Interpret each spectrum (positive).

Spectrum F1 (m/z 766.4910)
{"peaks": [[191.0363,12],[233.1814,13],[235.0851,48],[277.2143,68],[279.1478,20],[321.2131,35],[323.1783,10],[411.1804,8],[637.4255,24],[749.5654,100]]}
The ion is C38H72NO14+. A better scan would help confirm this. Eluted at 14.4 min.

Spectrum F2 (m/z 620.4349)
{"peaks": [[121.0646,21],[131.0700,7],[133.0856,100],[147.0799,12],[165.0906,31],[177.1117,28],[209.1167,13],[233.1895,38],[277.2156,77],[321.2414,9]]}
Tentatively CCCCCCCCc1ccc(OCCOCCOCCOCCOCCOCCOCCOCCOCCO)cc1 or a related isomer (C32H58O10, [M+NH4]+). Eluted at 14.4 min.
Chance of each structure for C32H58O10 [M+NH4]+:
- 30% Igepal CA, CC(C)(C)CC(C)(C)c1ccc(OCCOCCOCCOCCOCCOCCOCCOCCOCCO)cc1
- 14% CCCCCCCCc1ccc(OCCOCCOCCOCCOCCOCCOCCOCCOCCO)cc1
- 56% other
Peak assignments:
- 321.2414 C20H33O3+
- 277.2156 C18H29O2+
- 233.1895 C16H25O+
- 209.1167 C12H17O3+
- 177.1117 C8H17O4+
- 165.0906 C10H13O2+
- 147.0799 C10H11O+
- 133.0856 C6H13O3+
- 131.0700 C6H11O3+
- 121.0646 C8H9O+

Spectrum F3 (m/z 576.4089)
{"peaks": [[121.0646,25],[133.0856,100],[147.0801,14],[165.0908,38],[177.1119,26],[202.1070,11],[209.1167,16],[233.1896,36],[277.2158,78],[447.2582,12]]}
Tentatively Anapoe-X-114, CC(C)(C)CC(C)(C)c1ccc(OCCOCCOCCOCCOCCOCCOCCOCCO)cc1 or a related isomer (C30H54O9, [M+NH4]+). Eluted at 14.4 min.
Chance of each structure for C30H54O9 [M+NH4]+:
- 36% Anapoe-X-114, CC(C)(C)CC(C)(C)c1ccc(OCCOCCOCCOCCOCCOCCOCCOCCO)cc1
- 64% other
Peak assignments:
- 447.2582 C22H39O9+
- 277.2158 C18H29O2+
- 233.1896 C16H25O+
- 209.1167 C12H17O3+
- 202.1070 C9H16NO4+
- 177.1119 C8H17O4+
- 165.0908 C10H13O2+
- 147.0801 C10H11O+
- 133.0856 C6H13O3+
- 121.0646 C8H9O+

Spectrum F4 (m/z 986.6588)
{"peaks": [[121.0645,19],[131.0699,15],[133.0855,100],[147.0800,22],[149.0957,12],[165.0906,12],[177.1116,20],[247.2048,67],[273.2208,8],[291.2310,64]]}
Tentatively CCCCCCCCCc1ccc(OCCOCCOCCOCCOCCOCCOCCOCCOCCOCCOCCOCCOCCOCCOCCOCCOCCO)cc1 or a related isomer (C49H92O18, [M+NH4]+). Eluted at 14.5 min.
Chance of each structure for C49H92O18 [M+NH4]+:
- 36% CCCCCCCCCc1ccc(OCCOCCOCCOCCOCCOCCOCCOCCOCCOCCOCCOCCOCCOCCOCCOCCOCCO)cc1
- 64% other
Peak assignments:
- 291.2310 C19H31O2+
- 273.2208 C19H29O+
- 247.2048 C17H27O+
- 177.1116 C8H17O4+
- 165.0906 C10H13O2+
- 149.0957 C10H13O+
- 147.0800 C10H11O+
- 133.0855 C6H13O3+
- 131.0699 C6H11O3+
- 121.0645 C8H9O+

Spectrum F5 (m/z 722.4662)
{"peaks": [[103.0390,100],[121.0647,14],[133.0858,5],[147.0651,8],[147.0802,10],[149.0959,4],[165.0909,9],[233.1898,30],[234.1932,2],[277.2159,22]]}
Tentatively CCCCCCCCc1ccc(OCCOCCOCCOCCOCCOCCOCCOCCOCCOCCOCC(=O)O)cc1 or a related isomer (C36H64O13, [M+NH4]+). Eluted at 14.6 min.
Chance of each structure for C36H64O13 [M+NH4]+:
- 30% CC(C)(C)CC(C)(C)c1ccc(OCCOCCOCCOCCOCCOCCOCCOCCOCCOCCOCC(=O)O)cc1
- 14% CCCCCCCCc1ccc(OCCOCCOCCOCCOCCOCCOCCOCCOCCOCCOCC(=O)O)cc1
- 56% other
Peak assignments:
- 277.2159 C18H29O2+
- 233.1898 C16H25O+
- 165.0909 C10H13O2+
- 147.0802 C10H11O+
- 147.0651 C6H11O4+
- 133.0858 C6H13O3+
- 121.0647 C8H9O+
- 103.0390 C4H7O3+

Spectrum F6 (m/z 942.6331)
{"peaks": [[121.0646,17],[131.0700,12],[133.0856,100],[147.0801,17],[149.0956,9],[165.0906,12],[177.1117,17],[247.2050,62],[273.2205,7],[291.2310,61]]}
Tentatively CCCCCCCCCc1ccc(OCCOCCOCCOCCOCCOCCOCCOCCOCCOCCOCCOCCOCCOCCOCCOCCO)cc1 or a related isomer (C47H88O17, [M+NH4]+). Eluted at 14.6 min.
Chance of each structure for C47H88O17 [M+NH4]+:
- 19% CCCCCCCCCc1ccc(OCCOCCOCCOCCOCCOCCOCCOCCOCCOCCOCCOCCOCCOCCOCCOCCO)cc1
- 5% CCCCCC(C)(CC)c1ccc(OCCOCCOCCOCCOCCOCCOCCOCCOCCOCCOCCOCCOCCOCCOCCOCCO)cc1
- 4% CCCCCCC(C)(C)c1ccc(OCCOCCOCCOCCOCCOCCOCCOCCOCCOCCOCCOCCOCCOCCOCCOCCO)cc1
- 3% CCCC(C)(CC(C)C)c1ccc(OCCOCCOCCOCCOCCOCCOCCOCCOCCOCCOCCOCCOCCOCCOCCOCCO)cc1
- 69% other
Peak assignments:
- 291.2310 C19H31O2+
- 273.2205 C19H29O+
- 247.2050 C17H27O+
- 177.1117 C8H17O4+
- 165.0906 C10H13O2+
- 149.0956 C10H13O+
- 147.0801 C10H11O+
- 133.0856 C6H13O3+
- 131.0700 C6H11O3+
- 121.0646 C8H9O+

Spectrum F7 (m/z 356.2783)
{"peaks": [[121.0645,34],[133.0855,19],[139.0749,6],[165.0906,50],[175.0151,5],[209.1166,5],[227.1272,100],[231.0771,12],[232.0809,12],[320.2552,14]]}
Tentatively CC(C)(C)CC(C)(C)c1ccc(OCCOCCOCCO)cc1 or a related isomer (C20H34O4, [M+NH4]+). Eluted at 14.7 min.
Chance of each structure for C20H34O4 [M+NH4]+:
- 46% CC(C)(C)CC(C)(C)c1ccc(OCCOCCOCCO)cc1
- 6% CCCCCC(C)(C)c1ccc(OCCOCCOCCO)cc1
- 48% other
Peak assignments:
- 227.1272 C12H19O4+
- 165.0906 C10H13O2+
- 139.0749 C8H11O2+
- 121.0645 C8H9O+

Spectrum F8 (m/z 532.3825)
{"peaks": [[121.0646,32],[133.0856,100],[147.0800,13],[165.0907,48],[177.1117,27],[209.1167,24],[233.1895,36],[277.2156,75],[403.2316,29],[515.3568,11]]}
Tentatively CC(C)(C)CC(C)(C)c1ccc(OCCOCCOCCOCCOCCOCCOCCO)cc1 or a related isomer (C28H50O8, [M+NH4]+). Eluted at 14.7 min.
Chance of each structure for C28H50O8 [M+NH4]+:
- 43% CC(C)(C)CC(C)(C)c1ccc(OCCOCCOCCOCCOCCOCCOCCO)cc1
- 57% other
Peak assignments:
- 515.3568 C28H51O8+
- 403.2316 C20H35O8+
- 277.2156 C18H29O2+
- 233.1895 C16H25O+
- 209.1167 C12H17O3+
- 165.0907 C10H13O2+
- 147.0800 C10H11O+
- 121.0646 C8H9O+

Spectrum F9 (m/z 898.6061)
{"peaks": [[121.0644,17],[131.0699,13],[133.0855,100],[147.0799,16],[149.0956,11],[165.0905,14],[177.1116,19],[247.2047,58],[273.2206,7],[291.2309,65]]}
Tentatively CCCCCCCCCc1ccc(OCCOCCOCCOCCOCCOCCOCCOCCOCCOCCOCCOCCOCCOCCOCCO)cc1 or a related isomer (C45H84O16, [M+NH4]+). Eluted at 14.9 min.
Chance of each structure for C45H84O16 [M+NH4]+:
- 16% CCCCCCCCCc1ccc(OCCOCCOCCOCCOCCOCCOCCOCCOCCOCCOCCOCCOCCOCCOCCO)cc1
- 4% CCCCCC(C)(CC)c1ccc(OCCOCCOCCOCCOCCOCCOCCOCCOCCOCCOCCOCCOCCOCCOCCO)cc1
- 80% other
Peak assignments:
- 291.2309 C19H31O2+
- 273.2206 C19H29O+
- 247.2047 C17H27O+
- 177.1116 C8H17O4+
- 165.0905 C10H13O2+
- 149.0956 C10H13O+
- 147.0799 C10H11O+
- 133.0855 C6H13O3+
- 131.0699 C6H11O3+
- 121.0644 C8H9O+

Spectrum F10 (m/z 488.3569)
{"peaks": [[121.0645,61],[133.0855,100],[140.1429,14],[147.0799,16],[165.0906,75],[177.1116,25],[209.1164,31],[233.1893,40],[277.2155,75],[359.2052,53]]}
Tentatively CC(C)(C)CC(C)(C)c1ccc(OCCOCCOCCOCCOCCOCCO)cc1 or a related isomer (C26H46O7, [M+NH4]+). Eluted at 15.0 min.
Chance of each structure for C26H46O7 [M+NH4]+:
- 42% CC(C)(C)CC(C)(C)c1ccc(OCCOCCOCCOCCOCCOCCO)cc1
- 58% other
Peak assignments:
- 359.2052 C18H31O7+
- 233.1893 C16H25O+
- 209.1164 C12H17O3+
- 165.0906 C10H13O2+
- 147.0799 C10H11O+
- 121.0645 C8H9O+

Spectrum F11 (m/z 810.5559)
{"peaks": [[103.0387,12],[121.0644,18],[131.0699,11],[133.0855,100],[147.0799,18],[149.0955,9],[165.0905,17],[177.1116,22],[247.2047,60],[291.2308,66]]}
Tentatively CCCCCCCCCc1ccc(OCCOCCOCCOCCOCCOCCOCCOCCOCCOCCOCCOCCOCCO)cc1 or a related isomer (C41H76O14, [M+NH4]+). Eluted at 15.1 min.
Chance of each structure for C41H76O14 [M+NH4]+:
- 28% CCCCCCCCCc1ccc(OCCOCCOCCOCCOCCOCCOCCOCCOCCOCCOCCOCCOCCO)cc1
- 6% CCC(C)CCC(CC)c1ccc(OCCOCCOCCOCCOCCOCCOCCOCCOCCOCCOCCOCCOCCO)cc1
- 5% CCCCCCC(C)(C)c1ccc(OCCOCCOCCOCCOCCOCCOCCOCCOCCOCCOCCOCCOCCO)cc1
- 4% CCCCCC(C)(CC)c1ccc(OCCOCCOCCOCCOCCOCCOCCOCCOCCOCCOCCOCCOCCO)cc1
- 57% other
Peak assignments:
- 291.2308 C19H31O2+
- 247.2047 C17H27O+
- 177.1116 C8H17O4+
- 165.0905 C10H13O2+
- 149.0955 C10H13O+
- 147.0799 C10H11O+
- 133.0855 C6H13O3+
- 131.0699 C6H11O3+
- 121.0644 C8H9O+
- 103.0387 C4H7O3+

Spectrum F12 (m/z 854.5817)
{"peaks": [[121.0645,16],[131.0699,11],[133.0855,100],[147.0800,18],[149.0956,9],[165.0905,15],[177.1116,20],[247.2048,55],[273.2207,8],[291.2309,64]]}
Tentatively CCCCCCCCCc1ccc(OCCOCCOCCOCCOCCOCCOCCOCCOCCOCCOCCOCCOCCOCCO)cc1 or a related isomer (C43H80O15, [M+NH4]+). Likely class: Phenol ethers. Eluted at 15.1 min.
Chance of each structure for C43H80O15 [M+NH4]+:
- 15% CCCCCCCCCc1ccc(OCCOCCOCCOCCOCCOCCOCCOCCOCCOCCOCCOCCOCCOCCO)cc1
- 4% CCC(C)CCC(CC)c1ccc(OCCOCCOCCOCCOCCOCCOCCOCCOCCOCCOCCOCCOCCOCCO)cc1
- 3% CCCCCCC(C)(C)c1ccc(OCCOCCOCCOCCOCCOCCOCCOCCOCCOCCOCCOCCOCCOCCO)cc1
- 78% other
Peak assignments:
- 291.2309 C19H31O2+
- 273.2207 C19H29O+
- 247.2048 C17H27O+
- 177.1116 C8H17O4+
- 165.0905 C10H13O2+
- 149.0956 C10H13O+
- 147.0800 C10H11O+
- 133.0855 C6H13O3+
- 131.0699 C6H11O3+
- 121.0645 C8H9O+

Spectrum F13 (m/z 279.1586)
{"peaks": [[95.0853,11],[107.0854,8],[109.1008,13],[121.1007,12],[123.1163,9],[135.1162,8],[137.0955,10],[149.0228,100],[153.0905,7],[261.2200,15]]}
Ion C16H23O4+, likely [M+H]+ of C16H22O4; structure open. Likely class: Benzene and substituted derivatives. Eluted at 15.1 min.
Chance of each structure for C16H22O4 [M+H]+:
- 30% Dibutyl phthalate, CCCCOC(=O)c1ccccc1C(=O)OCCCC
- 9% Diisobutyl phthalate, CC(C)COC(=O)c1ccccc1C(=O)OCC(C)C
- 7% MEHP, CCCCC(CC)COC(=O)c1ccccc1C(=O)O
- 4% Octyl hydrogen phthalate, CCCCCCCCOC(=O)c1ccccc1C(=O)O
- 50% other
Peak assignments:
- 153.0905 C9H13O2+
- 149.0228 C8H5O3+
- 137.0955 C9H13O+
- 135.1162 C10H15+
- 123.1163 C9H15+
- 121.1007 C9H13+
- 109.1008 C8H13+
- 107.0854 C8H11+
- 95.0853 C7H11+

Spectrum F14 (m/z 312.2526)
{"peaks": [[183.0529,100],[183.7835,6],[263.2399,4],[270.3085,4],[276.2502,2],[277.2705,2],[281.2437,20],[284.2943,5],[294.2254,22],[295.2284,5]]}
Best ion formula, uncertain: C18H34NO3+. A better scan would help confirm this. Much of the strong signal is not assigned to this ion. Eluted at 15.2 min.

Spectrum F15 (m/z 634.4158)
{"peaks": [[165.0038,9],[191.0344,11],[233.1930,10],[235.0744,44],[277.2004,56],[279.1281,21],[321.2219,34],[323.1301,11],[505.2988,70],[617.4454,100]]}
Ion C32H60NO11+, likely [M+NH4]+ of C32H56O11; structure open. A better scan would help confirm this. Eluted at 15.2 min.
Chance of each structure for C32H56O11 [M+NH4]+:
- 13% CC(C)(C)CC(C)(C)c1ccc(OCCOCCOCCOCCOCCOCCOCCOCCOCC(=O)O)cc1 (in silico)
- 6% CCCCCCCCc1ccc(OCCOCCOCCOCCOCCOCCOCCOCCOCC(=O)O)cc1
- 3% CCCCCCCCc1ccccc1OCCOCCOCCOCCOCCOCCOCCOCCOCC(=O)O
- 78% other
Peak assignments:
- 505.2988 C25H45O10+
- 321.2219 C23H29O+
- 277.2004 C14H29O5+
- 235.0744 C16H11O2+
- 191.0344 C10H7O4+

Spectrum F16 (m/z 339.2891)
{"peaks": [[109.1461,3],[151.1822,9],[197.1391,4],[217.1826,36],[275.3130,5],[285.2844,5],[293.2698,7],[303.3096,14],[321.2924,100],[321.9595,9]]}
The ion is C21H39O3+. A better scan would help confirm this. Much of the strong signal is not assigned to this ion. Eluted at 15.2 min.

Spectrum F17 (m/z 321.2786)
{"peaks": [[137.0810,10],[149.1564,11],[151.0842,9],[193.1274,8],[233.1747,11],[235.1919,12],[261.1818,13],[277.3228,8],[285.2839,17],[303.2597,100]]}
The ion is C21H37O2+. A better scan would help confirm this. Much of the strong signal is not assigned to this ion. Eluted at 15.3 min.

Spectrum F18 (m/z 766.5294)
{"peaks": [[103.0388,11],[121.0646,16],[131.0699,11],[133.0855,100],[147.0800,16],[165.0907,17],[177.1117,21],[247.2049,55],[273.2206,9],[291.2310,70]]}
Tentatively CCCCCCCCCc1ccc(OCCOCCOCCOCCOCCOCCOCCOCCOCCOCCOCCOCCO)cc1 or a related isomer (C39H72O13, [M+NH4]+). Eluted at 15.3 min.
Chance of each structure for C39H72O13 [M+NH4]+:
- 25% CCCCCCCCCc1ccc(OCCOCCOCCOCCOCCOCCOCCOCCOCCOCCOCCOCCO)cc1
- 4% CCC(C)CCC(CC)c1ccc(OCCOCCOCCOCCOCCOCCOCCOCCOCCOCCOCCOCCO)cc1
- 3% CCCCCCC(C)(C)c1ccc(OCCOCCOCCOCCOCCOCCOCCOCCOCCOCCOCCOCCO)cc1
- 68% other
Peak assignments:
- 291.2310 C19H31O2+
- 273.2206 C19H29O+
- 247.2049 C17H27O+
- 177.1117 C8H17O4+
- 165.0907 C10H13O2+
- 147.0800 C10H11O+
- 133.0855 C6H13O3+
- 131.0699 C6H11O3+
- 121.0646 C8H9O+
- 103.0388 C4H7O3+

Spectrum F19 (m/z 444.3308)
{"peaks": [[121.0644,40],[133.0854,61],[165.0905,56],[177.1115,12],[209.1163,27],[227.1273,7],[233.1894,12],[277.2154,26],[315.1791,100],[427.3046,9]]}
Tentatively CC(C)(C)CC(C)(C)c1ccc(OCCOCCOCCOCCOCCO)cc1 (C24H42O6, [M+NH4]+). Eluted at 15.4 min.
Chance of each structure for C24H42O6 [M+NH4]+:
- 58% CC(C)(C)CC(C)(C)c1ccc(OCCOCCOCCOCCOCCO)cc1
- 4% CCCCCC(C)(C)c1ccc(OCCOCCOCCOCCOCCO)cc1
- 38% other
Peak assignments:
- 427.3046 C24H43O6+
- 315.1791 C16H27O6+
- 233.1894 C16H25O+
- 227.1273 C12H19O4+
- 209.1163 C12H17O3+
- 165.0905 C10H13O2+
- 121.0644 C8H9O+

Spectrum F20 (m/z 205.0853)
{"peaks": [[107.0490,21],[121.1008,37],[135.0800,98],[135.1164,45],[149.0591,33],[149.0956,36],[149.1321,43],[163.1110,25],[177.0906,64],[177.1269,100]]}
The ion is C12H13O3+. Eluted at 15.5 min.
Peak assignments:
- 177.0906 C11H13O2+
- 149.0956 C10H13O+
- 149.0591 C9H9O2+
- 135.0800 C9H11O+
- 121.1008 C9H13+
- 107.0490 C7H7O+

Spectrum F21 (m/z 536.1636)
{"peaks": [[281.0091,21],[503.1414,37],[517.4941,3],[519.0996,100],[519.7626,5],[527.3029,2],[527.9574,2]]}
Reads as siloxane background ion. A better scan would help confirm this. Eluted at 15.5 min.

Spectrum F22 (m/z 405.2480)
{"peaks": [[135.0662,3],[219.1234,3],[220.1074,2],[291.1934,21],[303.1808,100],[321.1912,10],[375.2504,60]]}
Candidate ion formulas, none certain: C21H33N4O4+ (100% of fragment height). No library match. Eluted at 15.6 min.

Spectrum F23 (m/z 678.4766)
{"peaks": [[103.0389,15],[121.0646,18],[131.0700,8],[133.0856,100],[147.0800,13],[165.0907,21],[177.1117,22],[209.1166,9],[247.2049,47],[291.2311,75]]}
Tentatively CCCCCCCCCc1ccc(OCCOCCOCCOCCOCCOCCOCCOCCOCCOCCO)cc1 or a related isomer (C35H64O11, [M+NH4]+). Eluted at 15.8 min.
Chance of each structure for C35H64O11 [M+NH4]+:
- 22% CCCCCCCCCc1ccc(OCCOCCOCCOCCOCCOCCOCCOCCOCCOCCO)cc1
- 6% CC(C)CC(C)CC(C)c1ccc(OCCOCCOCCOCCOCCOCCOCCOCCOCCOCCO)cc1
- 6% CCC(C)CCC(CC)c1ccc(OCCOCCOCCOCCOCCOCCOCCOCCOCCOCCO)cc1
- 4% CCCCCCC(C)(C)c1ccc(OCCOCCOCCOCCOCCOCCOCCOCCOCCOCCO)cc1
- 3% CC(C)CCCCCCc1ccc(OCCOCCOCCOCCOCCOCCOCCOCCOCCOCCO)cc1
- 59% other
Peak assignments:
- 291.2311 C19H31O2+
- 247.2049 C17H27O+
- 209.1166 C12H17O3+
- 177.1117 C8H17O4+
- 165.0907 C10H13O2+
- 147.0800 C10H11O+
- 133.0856 C6H13O3+
- 131.0700 C6H11O3+
- 121.0646 C8H9O+
- 103.0389 C4H7O3+

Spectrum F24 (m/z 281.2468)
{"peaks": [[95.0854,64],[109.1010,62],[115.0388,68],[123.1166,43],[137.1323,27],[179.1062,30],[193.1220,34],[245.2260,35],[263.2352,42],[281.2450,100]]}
The ion is C18H33O2+. Eluted at 16.0 min.
Peak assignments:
- 281.2450 C18H33O2+ precursor
- 263.2352 C18H31O+
- 245.2260 C18H29+
- 137.1323 C10H17+
- 123.1166 C9H15+
- 109.1010 C8H13+
- 95.0854 C7H11+

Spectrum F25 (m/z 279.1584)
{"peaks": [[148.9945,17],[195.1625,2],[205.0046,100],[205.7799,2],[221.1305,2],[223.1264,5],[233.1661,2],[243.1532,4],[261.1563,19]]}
The ion is C16H23O4+. A better scan would help confirm this. Much of the strong signal is not assigned to this ion. Eluted at 16.1 min.

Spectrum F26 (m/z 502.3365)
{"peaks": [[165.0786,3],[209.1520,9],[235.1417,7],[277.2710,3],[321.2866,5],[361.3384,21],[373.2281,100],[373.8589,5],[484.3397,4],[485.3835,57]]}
The ion is C26H48NO8+. A better scan would help confirm this. Much of the strong signal is not assigned to this ion. Eluted at 16.3 min.

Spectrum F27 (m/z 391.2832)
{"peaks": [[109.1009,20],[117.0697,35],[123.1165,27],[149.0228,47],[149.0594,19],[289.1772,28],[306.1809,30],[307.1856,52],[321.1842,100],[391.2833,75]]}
Best ion formula, uncertain: C24H39O4+. A better scan would help confirm this. Eluted at 16.3 min.
Chance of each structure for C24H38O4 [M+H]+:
- 8% Bis(2-ethylhexyl) terephthalate, CCCCC(CC)COC(=O)c1ccc(C(=O)OCC(CC)CCCC)cc1
- 7% bis(2-ethylhexyl) benzene-1,3-dicarboxylate, CCCCC(CC)COC(=O)c1cccc(C(=O)OCC(CC)CCCC)c1
- 85% other
Peak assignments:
- 391.2833 C24H39O4+ precursor
- 306.1809 C18H26O4+•
- 149.0594 C9H9O2+
- 149.0228 C8H5O3+
- 123.1165 C9H15+
- 117.0697 C9H9+
- 109.1009 C8H13+

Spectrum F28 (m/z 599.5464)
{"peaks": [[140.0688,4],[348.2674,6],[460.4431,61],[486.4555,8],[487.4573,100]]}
Ion C35H67N8+, likely [M+H]+ of C35H66N8; structure open. A better scan would help confirm this. Eluted at 16.4 min.
Chance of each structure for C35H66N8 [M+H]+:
- 20% CC(C)(C)CC(C)(C)Nc1nc2nc(n1)N(C1CC(C)(C)NC(C)(C)C1)CCCCCCN2C1CC(C)(C)NC(C)(C)C1
- 5% Cc1nc(NC2CCCCC2)nc(N(CCCCCCN(C)C2CC(C)(C)NC(C)(C)C2)C2CC(C)(C)NC(C)(C)C2)n1
- 75% other
Peak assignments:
- 487.4573 C30H57N5+•

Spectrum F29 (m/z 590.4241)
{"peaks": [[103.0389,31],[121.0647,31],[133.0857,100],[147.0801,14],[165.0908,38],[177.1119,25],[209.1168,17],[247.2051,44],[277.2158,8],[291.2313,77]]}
Tentatively CCCCCCCCCc1ccc(OCCOCCOCCOCCOCCOCCOCCOCCO)cc1 or a related isomer (C31H56O9, [M+NH4]+). Eluted at 16.5 min.
Chance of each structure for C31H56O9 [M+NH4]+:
- 17% CCCCCCCCCc1ccc(OCCOCCOCCOCCOCCOCCOCCOCCO)cc1
- 11% CCCCCCC(C)(C)c1ccc(OCCOCCOCCOCCOCCOCCOCCOCCO)cc1
- 72% other
Peak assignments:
- 291.2313 C19H31O2+
- 277.2158 C18H29O2+
- 247.2051 C17H27O+
- 209.1168 C12H17O3+
- 165.0908 C10H13O2+
- 147.0801 C10H11O+
- 121.0647 C8H9O+
- 103.0389 C4H7O3+

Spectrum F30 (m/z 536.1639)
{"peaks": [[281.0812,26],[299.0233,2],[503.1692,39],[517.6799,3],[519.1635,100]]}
Reads as siloxane background ion. A better scan would help confirm this. Eluted at 16.6 min.

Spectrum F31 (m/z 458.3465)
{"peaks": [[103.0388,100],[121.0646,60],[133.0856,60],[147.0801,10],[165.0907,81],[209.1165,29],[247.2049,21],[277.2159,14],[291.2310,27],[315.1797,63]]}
Tentatively CCCCCCC(C)(C)c1ccc(OCCOCCOCCOCCOCCO)cc1 or a related isomer (C25H44O6, [M+NH4]+). Eluted at 16.7 min.
Chance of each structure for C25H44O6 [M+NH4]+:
- 27% CCCCCCC(C)(C)c1ccc(OCCOCCOCCOCCOCCO)cc1
- 16% CCCCCCCCCc1ccc(OCCOCCOCCOCCOCCO)cc1
- 57% other
Peak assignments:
- 315.1797 C16H27O6+
- 247.2049 C17H27O+
- 209.1165 C12H17O3+
- 165.0907 C10H13O2+
- 147.0801 C10H11O+
- 121.0646 C8H9O+
- 103.0388 C4H7O3+

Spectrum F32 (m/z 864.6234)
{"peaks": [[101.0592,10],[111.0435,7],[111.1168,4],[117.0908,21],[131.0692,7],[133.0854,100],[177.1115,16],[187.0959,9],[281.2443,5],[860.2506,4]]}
Tentatively CCCCCCCCCCCCOCCOCCOCCOCCOCCOCCOCCOCCOCCOCCOCCOCCOCCOCCOCCO or a related isomer (C42H86O16, [M+NH4]+). Eluted at 16.7 min.
Chance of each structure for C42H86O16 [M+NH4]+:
- 26% CCCCCCCCCCCCOCCOCCOCCOCCOCCOCCOCCOCCOCCOCCOCCOCCOCCOCCOCCO
- 74% other
Peak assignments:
- 187.0959 C9H15O4+
- 177.1115 C8H17O4+
- 133.0854 C6H13O3+
- 131.0692 C6H11O3+
- 117.0908 C6H13O2+
- 111.1168 C8H15+
- 111.0435 C6H7O2+
- 101.0592 C5H9O2+

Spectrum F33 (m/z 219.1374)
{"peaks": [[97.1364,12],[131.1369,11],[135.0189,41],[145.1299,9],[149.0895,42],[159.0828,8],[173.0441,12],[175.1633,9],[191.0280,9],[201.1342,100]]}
The ion is C14H19O2+. A better scan would help confirm this. Much of the strong signal is not assigned to this ion. Eluted at 16.9 min.

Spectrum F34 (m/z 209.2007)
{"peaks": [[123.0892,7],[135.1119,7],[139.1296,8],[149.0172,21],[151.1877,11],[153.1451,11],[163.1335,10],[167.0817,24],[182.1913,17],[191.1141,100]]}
The ion is C13H25N2+. A better scan would help confirm this. Much of the strong signal is not assigned to this ion. Eluted at 16.9 min.

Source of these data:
Sample origin: Homo sapiens
MS platform: LTQ Orbitrap Velos
Preparation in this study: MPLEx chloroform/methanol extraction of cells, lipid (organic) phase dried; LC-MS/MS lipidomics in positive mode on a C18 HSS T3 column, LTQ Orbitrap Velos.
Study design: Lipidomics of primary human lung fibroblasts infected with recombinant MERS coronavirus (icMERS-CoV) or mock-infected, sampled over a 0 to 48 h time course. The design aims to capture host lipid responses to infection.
This injection: time: 24 h; method: lipidomics LC-MS/MS, HSST3 column, positive mode; material: primary lung fibroblasts; treatment: mock infection (control)
Dataset: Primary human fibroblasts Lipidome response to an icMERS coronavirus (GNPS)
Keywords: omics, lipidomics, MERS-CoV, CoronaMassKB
